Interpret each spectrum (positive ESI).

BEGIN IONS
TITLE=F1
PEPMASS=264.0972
70.0654 91 C4H8N+ loss of C8H6N2O4
73.0387 77 C2H5N2O+ loss of C10H9NO3
84.0811 45 C5H10N+ loss of C7H4N2O4
92.0487 35
101.0336 196 C3H5N2O2+ loss of C9H9NO2
118.0636 123 C8H8N+ loss of C4H6N2O4
120.0434 268 C7H6NO+ loss of C5H8N2O3
120.0799 49 C8H10N+ loss of C4H4N2O4
128.0497 72 C9H6N+ loss of C3H8N2O4
129.0279 417 C4H5N2O3+ loss of C8H9NO
129.1015 58
132.0440 231 C8H6NO+ loss of C4H8N2O3
133.0316 47
146.0593 999 C9H8NO+ loss of C3H6N2O3
147.0614 59
171.0393 246 C6H7N2O4+ loss of C6H7N
174.0541 310 C10H8NO2+ loss of C2H6N2O2
END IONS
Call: Best ion formula, uncertain: C12H14N3O4+. tR 1.2 min.

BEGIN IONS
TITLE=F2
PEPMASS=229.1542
70.0653 137 C4H8N+ loss of C7H13NO3
96.0804 67 C6H10N+ loss of C5H11NO3
110.0707 159
114.0538 105 C5H8NO2+ loss of C6H13NO
114.0917 30
116.0694 29
121.0751 86 C7H9N2+ loss of C4H12O3
124.0751 43 C7H10NO+ loss of C4H11NO2
126.0881 30
142.0854 999 C7H12NO2+ loss of C4H9NO
143.0878 49
149.0700 133 C8H9N2O+ loss of C3H12O2
150.0753 29
156.0764 39
170.0818 32
191.0827 29
229.1538 836 C11H21N2O3+ (precursor)
END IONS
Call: [M]+ of C11H21N2O3; best candidate, uncertain: Tmap, CC(C(=O)N1CCCC1C(=O)[O-])[N+](C)(C)C. tR 0.4 min.
Candidates, with the chance of each: Tmap, CC(C(=O)N1CCCC1C(=O)[O-])[N+](C)(C)C as [M]+ 66%; C[N+](C)(C)CCC(=O)N1CCCC1C(=O)O as [M]+ (in silico) 3%; something else 31%

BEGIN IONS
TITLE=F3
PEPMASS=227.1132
70.0655 160 C4H8N+ loss of C5H7N3O3
83.0603 35
93.0445 53 C5H5N2+ loss of C4H10N2O3
95.0596 64 C5H7N2+ loss of C4H8N2O3
96.0804 84 C6H10N+ loss of C3H5N3O3
98.0592 22
100.0755 42 C5H10NO+ loss of C4H5N3O2
109.0765 34
110.0707 739 C5H8N3+ histidine immonium
111.0729 61
114.0540 87 C5H8NO2+ loss of C4H7N3O
114.0866 22
116.0709 36
122.0712 103 C6H8N3+ loss of C3H7NO3
124.0784 32
125.0719 28
137.0442 57 C5H5N4O+ loss of C4H10O2
142.0855 999 C7H12NO2+ loss of C2H3N3O
143.0896 58
146.0711 22
156.0765 132 C6H10N3O2+ from *NC(Cc1cnc[nH]1)C(=O)O
163.1220 21
164.0810 37
167.0803 76 C8H11N2O2+ loss of CH4N2O
181.1001 27
209.0919 39
209.1225 32
210.0868 23
END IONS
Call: Likely Carnosine, NCCC(=O)NC(Cc1cnc[nH]1)C(=O)O (C9H14N4O3, [M+H]+). tR 0.3 min.
Candidates for C9H14N4O3 [M+H]+, with the chance of each: Carnosine, NCCC(=O)NC(Cc1cnc[nH]1)C(=O)O 81%; something else 19%

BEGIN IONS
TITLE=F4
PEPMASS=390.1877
84.0438 208 C4H6NO+
86.0956 504 C5H12N+
102.0544 345 C4H8NO2+
103.0555 36
110.0722 48
120.0793 44 C8H10N+
129.0662 154 C5H9N2O2+
129.1004 52 C6H13N2O+
130.0479 210 C5H8NO3+
136.0759 70 C8H10NO+
141.0657 116 C6H9N2O2+
148.0595 431 C5H10NO4+
152.1075 81 C9H14NO+
170.1170 160 C9H16NO2+
197.1281 627 C10H17N2O2+ loss of C6H11NO6
198.1288 74
215.1384 999 C10H19N2O3+ loss of C6H9NO5
216.1422 75
225.1208 49 C11H17N2O3+ loss of C5H11NO5
243.1302 48 C11H19N2O4+ loss of C5H9NO4
259.0940 52 C15H15O4+ loss of CH13N3O4
261.1442 111 C11H21N2O5+ loss of C5H7NO3
END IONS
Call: Tentatively Glu-Leu-Glu, CC(C)CC(NC(=O)C(N)CCC(=O)O)C(=O)NC(CCC(=O)O)C(=O)O or a related isomer (C16H27N3O8, [M+H]+). tR 0.6 min.
Candidates for C16H27N3O8 [M+H]+, with the chance of each: Glu-Leu-Glu, CC(C)CC(NC(=O)C(N)CCC(=O)O)C(=O)NC(CCC(=O)O)C(=O)O 62%; Glu-Ile-Glu, CCC(C)C(NC(=O)C(N)CCC(=O)O)C(=O)NC(CCC(=O)O)C(=O)O 4%; something else 34%

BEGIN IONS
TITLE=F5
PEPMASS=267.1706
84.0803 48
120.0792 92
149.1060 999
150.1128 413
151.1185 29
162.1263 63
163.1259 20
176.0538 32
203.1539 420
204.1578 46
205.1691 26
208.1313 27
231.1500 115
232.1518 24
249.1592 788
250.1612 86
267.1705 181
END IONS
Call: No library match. Ranked ion formulas (unconfirmed): C14H23N2O3+ (score 0.80, explains 84%). The first would be C14H22N2O3 as [M+H]+. Under C14H23N2O3+: main product ions: 249.1592 C14H21N2O2+, 231.1500 C14H19N2O+, 203.1539 C13H19N2+, 162.1263 C11H16N+, 150.1128 C6H16NO3+, 149.1060 C9H13N2+, 120.0792 C8H10N+, 84.0803 C5H10N+. Mass differences fit H2O to 249.1592, 2 H2O to 231.1500, CH2O2 + H2O to 203.1539. tR 1.6 min.

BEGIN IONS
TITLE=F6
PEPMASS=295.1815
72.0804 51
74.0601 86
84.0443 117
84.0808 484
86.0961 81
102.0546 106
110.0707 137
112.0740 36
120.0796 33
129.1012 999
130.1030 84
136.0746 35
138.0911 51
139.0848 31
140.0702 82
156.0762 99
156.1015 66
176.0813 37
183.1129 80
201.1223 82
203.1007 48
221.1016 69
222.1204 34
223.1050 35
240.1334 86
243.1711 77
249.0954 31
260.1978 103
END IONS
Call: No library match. Ranked ion formulas (unconfirmed): C19H23N2O+ (score 0.42, explains 54%). By mass alone: 102.0546 C4H8NO2+, 86.0961 C5H12N+, 84.0808 C5H10N+, 84.0443 C4H6NO+, 74.0601 C3H8NO+, 72.0804 C4H10N+. tR 3.1 min.

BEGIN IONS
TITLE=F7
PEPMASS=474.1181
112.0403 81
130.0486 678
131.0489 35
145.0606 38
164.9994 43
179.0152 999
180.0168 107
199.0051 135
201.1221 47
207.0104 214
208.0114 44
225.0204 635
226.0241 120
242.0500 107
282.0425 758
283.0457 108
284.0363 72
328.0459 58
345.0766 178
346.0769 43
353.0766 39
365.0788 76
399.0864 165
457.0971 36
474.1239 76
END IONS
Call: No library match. Ranked ion formulas (unconfirmed): C18H24N3O10S+ (score 0.10, explains 100%). Mass differences fit C2H5NO2 to 399.0864, C5H7NO3 to 345.0766. By mass alone: 112.0403 C5H6NO2+. tR 0.9 min.

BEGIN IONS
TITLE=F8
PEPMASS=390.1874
84.0443 653 C4H6NO+
86.0958 322 C5H12N+
102.0545 908 C4H8NO2+
129.0648 308 C5H9N2O2+
129.1030 101 C6H13N2O+
130.0484 168 C5H8NO3+
132.1011 942 C6H14NO2+
136.0741 233 C8H10NO+
150.0538 79 C8H8NO2+
167.0810 683 C8H11N2O2+
168.0634 228 C8H10NO3+
168.0875 146 C5H14NO5+
185.0928 60 C8H13N2O3+
186.0741 197 C8H12NO4+
195.0753 596 C9H11N2O3+ loss of C7H17NO5
196.0627 60
197.1281 583 C10H17N2O2+ loss of C6H11NO6
213.0854 420 C9H13N2O4+ loss of C7H15NO4
214.0934 91
215.1394 60 C10H19N2O3+ loss of C6H9NO5
231.0965 999 C9H15N2O5+ loss of C7H13NO3
232.1013 177
241.0808 267 C10H13N2O5+ loss of C6H15NO3
243.1337 601 C11H19N2O4+ loss of C5H9NO4
244.1298 102
257.0651 98 C11H13O7+ loss of C5H15N3O
259.0921 145 C10H15N2O6+ loss of C6H13NO2
261.1404 66 C11H21N2O5+ loss of C5H7NO3
END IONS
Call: Tentatively Glu-Glu-Ile, CCC(C)C(NC(=O)C(CCC(=O)O)NC(=O)C(N)CCC(=O)O)C(=O)O or a related isomer (C16H27N3O8, [M+H]+). tR 1.1 min.
Candidates for C16H27N3O8 [M+H]+, with the chance of each: Glu-Glu-Leu, CC(C)CC(NC(=O)C(CCC(=O)O)NC(=O)C(N)CCC(=O)O)C(=O)O 30%; Glu-Glu-Ile, CCC(C)C(NC(=O)C(CCC(=O)O)NC(=O)C(N)CCC(=O)O)C(=O)O 8%; something else 62%

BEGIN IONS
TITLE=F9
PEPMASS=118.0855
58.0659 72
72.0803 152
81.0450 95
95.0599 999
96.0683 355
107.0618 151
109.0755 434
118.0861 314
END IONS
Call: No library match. No confident formula. Mass differences fit CH2O2 to 72.0803. By mass alone: 72.0803 C4H10N+, 58.0659 C3H8N+. tR 0.3 min.

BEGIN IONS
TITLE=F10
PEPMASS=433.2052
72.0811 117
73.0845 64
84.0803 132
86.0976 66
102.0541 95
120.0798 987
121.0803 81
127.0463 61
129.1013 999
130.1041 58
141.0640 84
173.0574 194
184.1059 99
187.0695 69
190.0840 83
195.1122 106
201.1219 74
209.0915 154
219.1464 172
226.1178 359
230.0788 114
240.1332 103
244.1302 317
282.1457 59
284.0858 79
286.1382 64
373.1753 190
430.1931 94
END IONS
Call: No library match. No confident formula. By mass alone: 102.0541 C4H8NO2+, 86.0976 C5H12N+, 84.0803 C5H10N+, 72.0811 C4H10N+. tR 0.7 min.

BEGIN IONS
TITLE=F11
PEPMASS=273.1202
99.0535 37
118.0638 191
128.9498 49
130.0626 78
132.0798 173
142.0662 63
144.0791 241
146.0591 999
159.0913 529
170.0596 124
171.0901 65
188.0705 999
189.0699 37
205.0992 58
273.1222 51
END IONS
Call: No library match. Ranked ion formulas (unconfirmed): C15H17N2O3+ (score 0.21, explains 88%). Mass differences fit C5H7NO3 to 144.0791. tR 2.0 min.

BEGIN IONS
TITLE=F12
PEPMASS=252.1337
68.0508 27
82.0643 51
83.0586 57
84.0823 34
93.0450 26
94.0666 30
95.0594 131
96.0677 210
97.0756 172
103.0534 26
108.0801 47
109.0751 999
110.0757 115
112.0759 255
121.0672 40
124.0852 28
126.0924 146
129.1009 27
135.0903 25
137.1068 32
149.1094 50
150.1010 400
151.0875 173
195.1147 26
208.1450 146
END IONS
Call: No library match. Ranked ion formulas (unconfirmed): C12H18N3O3+ (score 0.46, explains 84%). Mass differences fit CO2 to 208.1450. By mass alone: 126.0924 C7H12NO+. tR 0.6 min.

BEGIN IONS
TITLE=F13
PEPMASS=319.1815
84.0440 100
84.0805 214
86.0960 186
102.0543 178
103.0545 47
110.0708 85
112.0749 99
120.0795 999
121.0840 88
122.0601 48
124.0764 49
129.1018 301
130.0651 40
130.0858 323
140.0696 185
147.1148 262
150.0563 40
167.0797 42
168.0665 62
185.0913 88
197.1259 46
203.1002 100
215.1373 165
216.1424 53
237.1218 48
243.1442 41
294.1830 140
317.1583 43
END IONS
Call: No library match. No confident formula. By mass alone: 102.0543 C4H8NO2+, 86.0960 C5H12N+, 84.0805 C5H10N+. tR 3.2 min.

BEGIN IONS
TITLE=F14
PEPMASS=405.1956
72.0813 116 C4H10N+
84.0438 150 C4H6NO+
84.0804 269 C5H10N+
86.0962 300 C5H12N+
102.0548 241 C4H8NO2+
110.0707 999 C5H8N3+
120.0805 240 C8H10N+
122.0705 179 C6H8N3+
129.1010 793 C6H13N2O+
130.0497 189 C5H8NO3+
147.1133 131 C6H15N2O2+
148.0597 199 C5H10NO4+
159.0742 186 C6H11N2O3+
166.0945 110
167.0911 253
168.1029 120
171.0760 129 C7H11N2O3+
187.0700 174 C7H11N2O4+
189.0867 277 C7H13N2O4+
189.1224 170 C8H17N2O3+
195.0859 379
211.1181 193
217.0809 159 C8H13N2O5+ loss of C8H16N2O3
226.1189 297
235.1077 126
239.1115 194
244.1306 181
324.1297 165
END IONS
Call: Best ion formula, uncertain: C16H29N4O8+. This spectrum alone may not be enough to confirm it. tR 0.4 min.

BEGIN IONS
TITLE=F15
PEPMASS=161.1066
91.0540 42 C7H7+ loss of C3H6N2
103.0536 44 C8H7+ loss of C2H6N2
115.0539 166 C9H7+ loss of CH6N2
116.0570 37
117.0677 191 C9H9+ loss of CH4N2
118.0648 23
127.0540 24
128.0503 31
142.0644 31
143.0722 428
144.0797 999 C10H10N+ loss of NH3
145.0836 126
155.0594 80
END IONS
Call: Likely Tryptamine, NCCc1c[nH]c2ccccc12 (C10H12N2, [M+H]+). tR 1.2 min.
Candidates for C10H12N2 [M+H]+, with the chance of each: Tryptamine, NCCc1c[nH]c2ccccc12 83%; something else 17%

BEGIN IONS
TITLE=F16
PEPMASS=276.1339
118.0645 178 C8H8N+ loss of C6H10N2O3
130.0628 68 C9H8N+ loss of C5H10N2O3
132.0819 71
142.0648 40
144.0794 151 C10H10N+ loss of C4H8N2O3
145.0828 31
146.0598 712 C9H8NO+ loss of C5H10N2O2
147.0631 69
159.0910 308 C10H11N2+ loss of C4H7NO3
160.0918 25
170.0593 140 C11H8NO+ loss of C3H10N2O2
171.0925 33
183.0894 34
188.0701 999 C11H10NO2+ loss of C3H8N2O
189.0718 105
201.1006 43 C12H13N2O+ loss of C2H5NO2
205.0965 30
END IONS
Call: Likely Alanyl-tryptophan, CC(N)C(=O)NC(Cc1c[nH]c2ccccc12)C(=O)O or a close isomer (C14H17N3O3, [M+H]+). Class: Carboxylic acids and derivatives. tR 1.9 min.
Candidates for C14H17N3O3 [M+H]+, with the chance of each: Alanyl-tryptophan, CC(N)C(=O)NC(Cc1c[nH]c2ccccc12)C(=O)O 71%; something else 29%

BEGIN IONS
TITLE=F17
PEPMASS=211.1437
108.0686 29
109.0773 40
121.0749 31
122.0833 42
135.0900 43 C8H11N2+ loss of C3H8O2
136.0985 347
137.1007 47
151.1220 999 C9H15N2+ loss of C2H4O2
152.1274 61
165.1403 53
193.1325 104 C11H17N2O+ loss of H2O
211.1429 36 C11H19N2O2+ (precursor)
END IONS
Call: Ion C11H19N2O2+, likely [M+H]+ of C11H18N2O2; structure open. tR 1.5 min.

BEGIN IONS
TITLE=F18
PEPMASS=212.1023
68.0495 28
81.0451 24
95.0594 230 C5H7N2+ from *Cc1cncn1C
96.0678 472
97.0754 68 C5H9N2+ from *Cc1cncn1C
107.0603 58 C6H7N2+ loss of C3H7NO3
109.0752 999 C6H9N2+ loss of C3H5NO3
110.0765 76
124.0857 170 C6H10N3+ loss of C3H4O3
125.0713 56 C6H9N2O+ loss of C3H5NO2
126.1016 113 C6H12N3+ loss of C3H2O3
135.0541 103 C7H7N2O+ loss of C2H7NO2
153.0649 313 C7H9N2O2+ from *C(Cc1cncn1C)C(=O)O
154.0696 26
166.0971 97 C8H12N3O+ loss of CH2O2
168.1120 49 C8H14N3O+ loss of CO2
170.0922 107 C7H12N3O2+ loss of C2H2O
212.1039 100 C9H14N3O3+ (precursor)
END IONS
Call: Likely N-Acetyl-3-methylhistidine, CC(=O)NC(Cc1cncn1C)C(=O)O (C9H13N3O3, [M+H]+). tR 0.3 min.
Candidates for C9H13N3O3 [M+H]+, with the chance of each: N-Acetyl-3-methylhistidine, CC(=O)NC(Cc1cncn1C)C(=O)O 78%; N-Acetyl-1-methyl-histidine, CC(=O)NC(Cc1cn(C)cn1)C(=O)O 3%; something else 19%

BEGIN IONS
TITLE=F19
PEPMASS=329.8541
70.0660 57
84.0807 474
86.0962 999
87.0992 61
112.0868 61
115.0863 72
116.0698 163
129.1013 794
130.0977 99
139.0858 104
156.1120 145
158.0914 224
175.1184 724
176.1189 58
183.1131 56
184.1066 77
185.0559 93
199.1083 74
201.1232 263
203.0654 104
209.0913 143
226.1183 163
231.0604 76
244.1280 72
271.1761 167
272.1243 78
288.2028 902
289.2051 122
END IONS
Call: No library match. No confident formula. By mass alone: 116.0698 C5H10NO2+, 115.0863 C5H11N2O+, 86.0962 C5H12N+, 84.0807 C5H10N+, 70.0660 C4H8N+. tR 3.0 min.

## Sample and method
Source given for the study: food metagenome
MS platform: maXis
This injection: strain: Empire brand, raised without antibiotics; extract: ethanol-water (19:1); material: ground meat; method: C18 RP-UHPLC, positive ESI, maXis Impact
Title: Sytem wide MS class 2018 Food group 1 meat
Tags: meat, food, GFOP
